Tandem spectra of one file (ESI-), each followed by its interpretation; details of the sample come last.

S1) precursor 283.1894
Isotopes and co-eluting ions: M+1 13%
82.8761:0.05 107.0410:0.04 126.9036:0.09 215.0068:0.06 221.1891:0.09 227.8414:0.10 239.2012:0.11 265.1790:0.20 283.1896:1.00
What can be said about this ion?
The ion is C16H27O4-. A better scan would help confirm this. Elutes at 13.8 min. CE 25.

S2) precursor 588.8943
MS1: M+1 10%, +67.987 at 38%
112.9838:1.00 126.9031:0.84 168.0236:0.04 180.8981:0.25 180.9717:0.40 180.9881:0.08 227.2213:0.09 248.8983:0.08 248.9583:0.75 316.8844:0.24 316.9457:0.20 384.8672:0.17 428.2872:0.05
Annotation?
Likely inorganic or metal-containing ion. Elutes at 13.8 min. CE 25.

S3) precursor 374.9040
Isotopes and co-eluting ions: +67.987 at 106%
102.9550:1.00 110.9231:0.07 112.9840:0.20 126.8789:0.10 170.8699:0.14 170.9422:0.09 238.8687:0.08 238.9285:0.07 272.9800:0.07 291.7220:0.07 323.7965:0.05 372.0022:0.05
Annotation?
Probably not a sample metabolite as such: salt cluster ion, C5H5O10ClNa5-. Elutes at 13.8 min. CE 25.

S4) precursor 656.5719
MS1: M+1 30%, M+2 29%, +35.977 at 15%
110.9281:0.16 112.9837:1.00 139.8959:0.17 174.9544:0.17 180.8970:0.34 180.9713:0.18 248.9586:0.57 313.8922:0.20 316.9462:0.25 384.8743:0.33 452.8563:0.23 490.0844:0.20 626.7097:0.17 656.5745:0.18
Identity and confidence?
Likely inorganic or metal-containing ion. Elutes at 13.8 min. CE 25.

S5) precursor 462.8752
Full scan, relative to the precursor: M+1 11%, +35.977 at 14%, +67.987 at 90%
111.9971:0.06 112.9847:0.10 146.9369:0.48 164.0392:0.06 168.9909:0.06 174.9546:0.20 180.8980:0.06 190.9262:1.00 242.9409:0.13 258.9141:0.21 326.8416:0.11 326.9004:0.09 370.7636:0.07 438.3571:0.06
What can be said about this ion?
Likely inorganic or metal-containing ion. Elutes at 13.8 min. CE 25.

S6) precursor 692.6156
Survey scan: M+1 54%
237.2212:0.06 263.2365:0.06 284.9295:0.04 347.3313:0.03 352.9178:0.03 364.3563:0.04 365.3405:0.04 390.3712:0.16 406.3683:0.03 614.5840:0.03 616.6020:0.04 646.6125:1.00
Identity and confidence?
The ion is C43H82NO5-. Elutes at 13.8 min. CE 25.

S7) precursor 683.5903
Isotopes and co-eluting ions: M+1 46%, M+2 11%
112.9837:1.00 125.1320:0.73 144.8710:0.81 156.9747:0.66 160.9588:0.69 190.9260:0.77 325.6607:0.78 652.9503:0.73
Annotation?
Likely inorganic or metal-containing ion. Elutes at 13.8 min. CE 25.

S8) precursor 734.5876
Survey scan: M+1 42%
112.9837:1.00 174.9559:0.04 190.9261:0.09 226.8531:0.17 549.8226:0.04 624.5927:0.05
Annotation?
Best ion formula, uncertain: C42H81NNaO7-. Another ion of the same compound would help confirm this. Some main peaks are unassigned, so the spectrum may be mixed. Elutes at 13.9 min. CE 25.

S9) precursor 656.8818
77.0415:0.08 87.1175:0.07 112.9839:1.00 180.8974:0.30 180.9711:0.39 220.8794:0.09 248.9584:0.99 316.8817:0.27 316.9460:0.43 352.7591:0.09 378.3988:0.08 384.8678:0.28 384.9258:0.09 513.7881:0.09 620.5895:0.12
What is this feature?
Likely inorganic or metal-containing ion. The spectrum may be mixed. Elutes at 13.9 min. CE 25.

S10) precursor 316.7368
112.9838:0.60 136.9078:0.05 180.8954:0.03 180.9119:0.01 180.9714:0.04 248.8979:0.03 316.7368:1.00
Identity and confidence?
Likely inorganic or metal-containing ion. The spectrum may be mixed. Elutes at 13.9 min. CE 25.

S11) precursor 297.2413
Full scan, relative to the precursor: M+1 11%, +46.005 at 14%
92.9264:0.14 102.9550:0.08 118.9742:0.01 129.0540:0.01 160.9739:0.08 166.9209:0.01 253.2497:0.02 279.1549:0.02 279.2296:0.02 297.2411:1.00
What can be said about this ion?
Likely inorganic or metal-containing ion. Elutes at 13.9 min. CE 25.

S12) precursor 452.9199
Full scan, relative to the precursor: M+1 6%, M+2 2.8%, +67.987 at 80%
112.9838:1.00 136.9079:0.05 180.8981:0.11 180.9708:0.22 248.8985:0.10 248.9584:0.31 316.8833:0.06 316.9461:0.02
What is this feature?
Likely inorganic or metal-containing ion. Elutes at 14.0 min. CE 25.

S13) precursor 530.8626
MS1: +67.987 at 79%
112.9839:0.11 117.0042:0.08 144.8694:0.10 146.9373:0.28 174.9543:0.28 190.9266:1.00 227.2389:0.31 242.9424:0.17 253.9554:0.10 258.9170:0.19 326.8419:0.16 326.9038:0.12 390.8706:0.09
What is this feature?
Likely inorganic or metal-containing ion. Elutes at 14.0 min. CE 25.

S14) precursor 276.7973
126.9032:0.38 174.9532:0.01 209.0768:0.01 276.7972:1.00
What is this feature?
Likely inorganic or metal-containing ion. A better scan would help confirm this. Elutes at 14.0 min. CE 25.

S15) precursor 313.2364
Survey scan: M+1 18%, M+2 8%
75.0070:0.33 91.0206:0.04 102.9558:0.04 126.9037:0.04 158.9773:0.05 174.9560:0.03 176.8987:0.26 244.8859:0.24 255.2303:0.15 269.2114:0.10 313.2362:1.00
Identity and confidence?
Best ion formula, uncertain: C18H33O4-. Elutes at 14.0 min. CE 25.

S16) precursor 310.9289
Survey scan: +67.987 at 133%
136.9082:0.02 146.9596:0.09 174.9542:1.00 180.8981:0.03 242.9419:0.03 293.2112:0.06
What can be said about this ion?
Likely inorganic or metal-containing ion. Elutes at 14.0 min. CE 25.

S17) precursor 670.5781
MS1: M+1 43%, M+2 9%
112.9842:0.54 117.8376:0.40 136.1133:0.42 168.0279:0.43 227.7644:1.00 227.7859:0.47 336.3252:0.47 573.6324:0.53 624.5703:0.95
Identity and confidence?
Likely inorganic or metal-containing ion. Elutes at 14.0 min. CE 25.

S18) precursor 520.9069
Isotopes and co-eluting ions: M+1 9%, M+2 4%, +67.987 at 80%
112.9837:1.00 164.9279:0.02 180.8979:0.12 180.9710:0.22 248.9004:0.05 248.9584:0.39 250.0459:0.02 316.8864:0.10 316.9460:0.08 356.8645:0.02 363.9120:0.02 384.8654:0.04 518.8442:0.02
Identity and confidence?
Likely inorganic or metal-containing ion. Elutes at 14.0 min. CE 25.

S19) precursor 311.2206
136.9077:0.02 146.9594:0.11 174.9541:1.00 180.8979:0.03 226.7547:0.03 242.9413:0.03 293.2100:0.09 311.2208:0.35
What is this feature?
Best ion formula, uncertain: C18H31O4-. Some main peaks are unassigned, so the spectrum may be mixed. The spectrum may be mixed. Elutes at 14.0 min. CE 25.

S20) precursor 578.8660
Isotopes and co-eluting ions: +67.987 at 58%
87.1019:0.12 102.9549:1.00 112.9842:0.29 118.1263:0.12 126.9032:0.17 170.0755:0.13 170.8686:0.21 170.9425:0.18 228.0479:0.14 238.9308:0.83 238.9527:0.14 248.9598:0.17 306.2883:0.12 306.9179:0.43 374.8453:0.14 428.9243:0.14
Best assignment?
Likely inorganic or metal-containing ion. Elutes at 14.1 min. CE 25.

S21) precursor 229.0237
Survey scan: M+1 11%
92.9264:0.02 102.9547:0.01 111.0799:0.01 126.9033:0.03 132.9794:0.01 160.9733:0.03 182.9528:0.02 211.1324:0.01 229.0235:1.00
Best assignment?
Likely inorganic or metal-containing ion. Elutes at 14.1 min. CE 25.

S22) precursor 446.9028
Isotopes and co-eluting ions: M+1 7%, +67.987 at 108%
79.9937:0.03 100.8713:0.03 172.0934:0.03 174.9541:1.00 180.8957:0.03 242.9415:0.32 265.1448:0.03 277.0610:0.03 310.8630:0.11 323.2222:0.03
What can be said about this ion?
Likely inorganic or metal-containing ion. Elutes at 14.1 min. CE 25.

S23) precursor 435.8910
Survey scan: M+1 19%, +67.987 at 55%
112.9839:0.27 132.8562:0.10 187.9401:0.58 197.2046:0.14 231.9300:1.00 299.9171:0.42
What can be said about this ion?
Likely inorganic or metal-containing ion. Elutes at 14.1 min. CE 25.

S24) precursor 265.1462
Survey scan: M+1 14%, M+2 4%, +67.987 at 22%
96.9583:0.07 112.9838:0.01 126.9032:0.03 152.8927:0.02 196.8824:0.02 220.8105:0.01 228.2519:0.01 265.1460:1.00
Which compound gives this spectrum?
Likely inorganic or metal-containing ion. Elutes at 14.1 min. CE 25.

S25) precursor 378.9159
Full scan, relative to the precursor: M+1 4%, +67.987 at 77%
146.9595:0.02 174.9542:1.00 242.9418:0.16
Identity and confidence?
Likely inorganic or metal-containing ion. Elutes at 14.1 min. CE 25.

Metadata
Source: Mus musculus
Acquired on: Thermo Q Exactive Plus Orbitrap
Preparation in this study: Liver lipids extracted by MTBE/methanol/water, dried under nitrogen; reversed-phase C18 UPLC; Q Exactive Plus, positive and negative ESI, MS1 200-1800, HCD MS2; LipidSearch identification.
This injection: material: liver; method: negative mode, reversed phase C18; treatment: high-fat diet; genotype: LBP overexpression knock-in (LBP KI/KI); time: 16 weeks
Data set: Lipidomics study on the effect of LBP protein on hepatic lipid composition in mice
